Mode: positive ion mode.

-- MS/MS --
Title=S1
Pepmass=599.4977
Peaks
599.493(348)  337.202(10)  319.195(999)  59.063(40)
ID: Tentative composition C34H67N2O6+. Another ion of the same compound would help confirm this. Observed at 108 s.

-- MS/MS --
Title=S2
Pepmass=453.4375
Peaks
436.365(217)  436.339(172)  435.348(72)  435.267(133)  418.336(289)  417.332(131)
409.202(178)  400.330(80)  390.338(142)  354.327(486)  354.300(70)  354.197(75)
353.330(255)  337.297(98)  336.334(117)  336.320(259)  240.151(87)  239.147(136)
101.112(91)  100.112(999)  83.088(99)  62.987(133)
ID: Low-mass fragments fit 100.112 C6H14N+. Observed at 122 s.

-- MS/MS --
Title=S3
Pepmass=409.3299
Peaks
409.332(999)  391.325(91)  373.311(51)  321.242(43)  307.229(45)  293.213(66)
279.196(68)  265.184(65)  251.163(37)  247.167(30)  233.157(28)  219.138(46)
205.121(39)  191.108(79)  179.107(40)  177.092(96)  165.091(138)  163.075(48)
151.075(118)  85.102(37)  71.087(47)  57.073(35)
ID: Tentative composition C25H45O4+. This scan alone may not settle the call. Observed at 116 s.
Peaks: m/z 409.332 precursor; m/z 373.311 C25H41O2+ (loss of 2 H2O); m/z 321.242 C20H33O3+ (loss of C5H12O); m/z 307.229 C19H31O3+; m/z 293.213 C18H29O3+; m/z 279.196 C17H27O3+; m/z 251.163 C15H23O3+; m/z 219.138 C14H19O2+; m/z 205.121 C13H17O2+; m/z 191.108 C12H15O2+; m/z 179.107 C11H15O2+; m/z 177.092 C11H13O2+; m/z 165.091 C10H13O2+; m/z 163.075 C10H11O2+; m/z 151.075 C9H11O2+

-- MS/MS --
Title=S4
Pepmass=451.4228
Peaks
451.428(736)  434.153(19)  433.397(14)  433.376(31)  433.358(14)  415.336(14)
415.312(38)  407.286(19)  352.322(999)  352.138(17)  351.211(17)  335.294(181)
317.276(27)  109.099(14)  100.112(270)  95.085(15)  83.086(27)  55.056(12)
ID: Tentative formulas, best first: C28H55N2O2+ (score 0.15, explains 57%). Low-mass fragments fit 100.112 C6H14N+. Observed at 121 s.

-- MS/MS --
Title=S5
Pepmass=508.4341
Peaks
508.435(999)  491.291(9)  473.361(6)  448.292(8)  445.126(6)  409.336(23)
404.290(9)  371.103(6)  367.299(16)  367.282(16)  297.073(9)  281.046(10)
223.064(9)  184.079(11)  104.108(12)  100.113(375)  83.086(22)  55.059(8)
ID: Tentative formulas, best first: C31H58NO4+ (score 0.54, explains 55%). Under C31H58NO4+: assigned ions: 367.282 C22H39O4+, 100.113 C6H14N+, 83.086 C6H11+. Observed at 117 s.

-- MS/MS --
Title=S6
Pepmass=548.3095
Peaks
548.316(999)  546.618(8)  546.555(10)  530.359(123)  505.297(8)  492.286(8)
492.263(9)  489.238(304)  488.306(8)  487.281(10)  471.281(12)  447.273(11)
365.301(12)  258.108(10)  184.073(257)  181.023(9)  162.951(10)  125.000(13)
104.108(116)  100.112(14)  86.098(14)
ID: Losses from the precursor: C3H9N to 489.238. Low-mass fragments fit 104.108 C5H14NO+. Often a marker: 104.108 (choline); isomers are possible. Observed at 117 s.

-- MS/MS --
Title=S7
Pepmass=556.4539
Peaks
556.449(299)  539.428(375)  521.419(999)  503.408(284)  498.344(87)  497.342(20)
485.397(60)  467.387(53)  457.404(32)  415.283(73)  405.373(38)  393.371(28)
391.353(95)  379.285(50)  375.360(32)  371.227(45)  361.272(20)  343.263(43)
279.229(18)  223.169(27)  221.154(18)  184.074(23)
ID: Tentative composition C32H62NO6+. Observed at 87 s.
Ranked candidates for C32H58O6 [M+NH4]+: 0.34 13,20-dioxodotriacontanedioic acid, O=C(O)CCCCCCCCCCCC(=O)CCCCCCC(=O)CCCCCCCCCCCC(=O)O; 0.66 none of these
Peaks: m/z 539.428 C32H59O6+ (loss of NH3); m/z 521.419 C32H57O5+ (loss of H2O + NH3); m/z 503.408 C32H55O4+ (loss of 2 H2O + NH3); m/z 485.397 C32H53O3+ (loss of H9NO3); m/z 467.387 C32H51O2+ (loss of H11NO4)

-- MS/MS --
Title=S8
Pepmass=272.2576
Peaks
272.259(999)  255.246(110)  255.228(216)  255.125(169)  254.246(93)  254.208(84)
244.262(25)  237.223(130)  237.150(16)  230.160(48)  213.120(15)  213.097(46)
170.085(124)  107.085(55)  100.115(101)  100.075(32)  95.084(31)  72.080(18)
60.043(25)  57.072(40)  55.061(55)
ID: Tentative composition C16H34NO2+. Observed at 96 s.

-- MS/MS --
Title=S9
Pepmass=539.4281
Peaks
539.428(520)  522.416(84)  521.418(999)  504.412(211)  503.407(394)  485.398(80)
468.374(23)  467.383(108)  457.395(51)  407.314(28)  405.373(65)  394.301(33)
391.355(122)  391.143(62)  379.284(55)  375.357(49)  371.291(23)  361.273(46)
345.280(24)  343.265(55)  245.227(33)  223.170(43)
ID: Likely formula C32H58O6 ([M+H]+, ion C32H59O6+). Observed at 87 s.
Ranked candidates for C32H58O6 [M+H]+: 0.11 13,20-dioxodotriacontanedioic acid, O=C(O)CCCCCCCCCCCC(=O)CCCCCCC(=O)CCCCCCCCCCCC(=O)O; 0.89 none of these
Peaks: m/z 539.428 precursor; m/z 521.418 C32H57O5+ (loss of H2O); m/z 503.407 C32H55O4+ (loss of 2 H2O); m/z 485.398 C32H53O3+ (loss of 3 H2O); m/z 405.373 C27H49O2+; m/z 391.355 C26H47O2+; m/z 379.284 C23H39O4+; m/z 223.170 C14H23O2+

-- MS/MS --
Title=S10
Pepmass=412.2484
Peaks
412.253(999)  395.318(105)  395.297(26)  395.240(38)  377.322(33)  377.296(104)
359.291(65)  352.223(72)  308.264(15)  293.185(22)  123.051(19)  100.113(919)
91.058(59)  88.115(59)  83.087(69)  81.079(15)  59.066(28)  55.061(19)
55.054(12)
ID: Low-mass fragments fit 100.113 C6H14N+, 83.087 C6H11+. Observed at 106 s.

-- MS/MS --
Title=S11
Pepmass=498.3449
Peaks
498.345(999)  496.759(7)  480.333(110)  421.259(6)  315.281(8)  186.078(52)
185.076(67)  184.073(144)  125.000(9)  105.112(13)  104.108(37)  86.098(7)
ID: Tentative composition C24H51NO7P+. The selected precursor is its M+2 isotope peak. Observed at 100 s.

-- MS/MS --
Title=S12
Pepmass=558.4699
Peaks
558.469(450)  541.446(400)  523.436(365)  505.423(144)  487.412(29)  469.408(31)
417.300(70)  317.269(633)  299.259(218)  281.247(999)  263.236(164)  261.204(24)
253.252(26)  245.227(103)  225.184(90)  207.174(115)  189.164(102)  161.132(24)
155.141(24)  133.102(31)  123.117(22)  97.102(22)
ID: Tentative composition C32H64NO6+. Observed at 107 s.
Peaks: m/z 558.469 precursor; m/z 541.446 C32H61O6+ (loss of NH3); m/z 523.436 C32H59O5+ (loss of H2O + NH3); m/z 505.423 C32H57O4+ (loss of 2 H2O + NH3); m/z 317.269 C18H37O4+; m/z 299.259 C18H35O3+; m/z 281.247 C18H33O2+; m/z 263.236 C18H31O+; m/z 245.227 C18H29+; m/z 225.184 C14H25O2+; m/z 207.174 C14H23O+; m/z 189.164 C14H21+

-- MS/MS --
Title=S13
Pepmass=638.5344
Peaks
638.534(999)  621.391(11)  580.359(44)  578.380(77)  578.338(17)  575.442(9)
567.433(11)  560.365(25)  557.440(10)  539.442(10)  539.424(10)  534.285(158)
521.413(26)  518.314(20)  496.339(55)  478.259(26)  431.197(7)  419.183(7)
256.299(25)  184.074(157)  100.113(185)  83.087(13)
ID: Low-mass fragments fit 100.113 C6H14N+, 83.087 C6H11+. Observed at 92 s.

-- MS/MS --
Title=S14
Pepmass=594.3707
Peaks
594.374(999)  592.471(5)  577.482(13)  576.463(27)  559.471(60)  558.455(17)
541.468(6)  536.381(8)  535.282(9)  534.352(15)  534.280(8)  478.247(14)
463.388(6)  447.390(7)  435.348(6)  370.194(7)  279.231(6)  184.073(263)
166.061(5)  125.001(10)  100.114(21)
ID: Tentatively the lipid PC 21:1;O (C29H56NO9P, [M+H]+). Observed at 114 s.
Peaks: m/z 594.374 precursor; m/z 184.073 C5H15NO4P+

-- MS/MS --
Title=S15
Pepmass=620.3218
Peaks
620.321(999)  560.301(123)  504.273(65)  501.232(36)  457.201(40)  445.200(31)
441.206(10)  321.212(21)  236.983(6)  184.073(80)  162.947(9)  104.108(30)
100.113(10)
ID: Losses from the precursor: C2H4O2 to 560.301. Low-mass fragments fit 100.113 C6H14N+. Observed at 105 s.

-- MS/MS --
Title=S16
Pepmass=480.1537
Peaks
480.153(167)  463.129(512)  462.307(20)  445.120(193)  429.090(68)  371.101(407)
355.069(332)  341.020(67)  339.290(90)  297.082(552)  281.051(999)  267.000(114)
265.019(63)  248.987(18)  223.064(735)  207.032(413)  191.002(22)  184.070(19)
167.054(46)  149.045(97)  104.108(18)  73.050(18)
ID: Losses from the precursor: NH3 to 463.129, H2O + NH3 to 445.120. Observed at 119 s.

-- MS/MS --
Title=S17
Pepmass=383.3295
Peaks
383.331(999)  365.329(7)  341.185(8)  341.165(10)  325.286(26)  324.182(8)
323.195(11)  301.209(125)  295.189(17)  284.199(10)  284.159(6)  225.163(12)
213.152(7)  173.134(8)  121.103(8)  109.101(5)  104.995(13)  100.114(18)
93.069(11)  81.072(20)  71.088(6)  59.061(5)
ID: Tentative composition C27H43O+. The call may need more than this one scan. Observed at 129 s.

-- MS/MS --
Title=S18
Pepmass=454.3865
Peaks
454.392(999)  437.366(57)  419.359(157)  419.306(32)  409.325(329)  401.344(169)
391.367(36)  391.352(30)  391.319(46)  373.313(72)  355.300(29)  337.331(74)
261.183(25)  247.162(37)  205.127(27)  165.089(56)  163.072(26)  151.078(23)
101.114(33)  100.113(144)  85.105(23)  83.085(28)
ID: Low-mass fragments fit 100.113 C6H14N+, 83.085 C6H11+. Observed at 116 s.

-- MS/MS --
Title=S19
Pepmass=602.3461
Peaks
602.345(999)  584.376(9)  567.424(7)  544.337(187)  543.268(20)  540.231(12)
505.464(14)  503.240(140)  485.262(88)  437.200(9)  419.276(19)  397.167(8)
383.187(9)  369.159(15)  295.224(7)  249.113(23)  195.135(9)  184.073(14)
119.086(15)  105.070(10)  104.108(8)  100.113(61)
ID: Low-mass fragments fit 119.086 C9H11+, 105.070 C8H9+, 100.113 C6H14N+. Observed at 104 s.

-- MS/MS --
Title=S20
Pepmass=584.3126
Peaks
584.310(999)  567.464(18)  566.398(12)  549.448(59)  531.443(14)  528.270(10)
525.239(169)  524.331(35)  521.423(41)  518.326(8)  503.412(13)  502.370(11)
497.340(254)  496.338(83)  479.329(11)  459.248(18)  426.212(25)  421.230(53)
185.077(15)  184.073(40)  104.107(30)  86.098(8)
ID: Losses from the precursor: C3H9N to 525.239. Low-mass fragments fit 104.107 C5H14NO+. Observed at 90 s.

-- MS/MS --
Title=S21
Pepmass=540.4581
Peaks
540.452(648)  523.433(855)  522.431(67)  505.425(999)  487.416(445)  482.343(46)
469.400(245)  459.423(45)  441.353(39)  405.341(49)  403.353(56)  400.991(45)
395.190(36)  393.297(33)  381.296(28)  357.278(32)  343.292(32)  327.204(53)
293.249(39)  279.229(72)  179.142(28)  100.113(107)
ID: Tentative formulas, best first: C32H62NO5+ (score 0.45, explains 58%). Losses from the precursor: NH3 to 523.433. Low-mass fragments fit 100.113 C6H14N+. Observed at 130 s.

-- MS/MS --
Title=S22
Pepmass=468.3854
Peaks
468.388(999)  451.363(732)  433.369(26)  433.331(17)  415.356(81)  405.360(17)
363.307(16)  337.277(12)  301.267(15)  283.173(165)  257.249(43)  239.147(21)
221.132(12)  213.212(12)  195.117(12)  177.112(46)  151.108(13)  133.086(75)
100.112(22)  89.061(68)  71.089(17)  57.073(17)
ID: Likely formula C24H50O7 ([M+NH4]+, ion C24H54NO7+). This scan alone may not settle the call. Observed at 106 s.
Ranked candidates for C24H50O7 [M+NH4]+: 0.25 Hexaethylene glycol monododecyl ether, CCCCCCCCCCCCOCCOCCOCCOCCOCCOCCO; 0.06 CCCCCCCCCCC(C)OCCOCCOCCOCCOCCOCCO (in silico); 0.69 none of these
Peaks: m/z 468.388 precursor; m/z 451.363 C24H51O7+ (loss of NH3); m/z 257.249 C16H33O2+

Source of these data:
Run details: run type: pooled QC; method: reversed-phase LC-MS, positive mode, QTOF
Study: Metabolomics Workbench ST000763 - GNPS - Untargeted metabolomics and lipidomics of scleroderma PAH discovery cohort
